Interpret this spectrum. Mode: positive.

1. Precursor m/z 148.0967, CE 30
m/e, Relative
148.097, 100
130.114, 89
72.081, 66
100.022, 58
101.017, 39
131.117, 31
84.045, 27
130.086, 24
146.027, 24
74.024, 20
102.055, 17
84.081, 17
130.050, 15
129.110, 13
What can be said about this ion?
Ion formula C6H14NO3+; adduct and structure open. The spectrum may be mixed. Retention 11.0 min.

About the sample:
Organism: Mus musculus gut microbiota
Mass spectrometer: Thermo Q Exactive Orbitrap
This injection: time: 24 h; method: HILIC positive mode; dose: 4 g/L; treatment: 13C-cellulose; material: culture medium of fecal microbiota; matrix: Media
Title: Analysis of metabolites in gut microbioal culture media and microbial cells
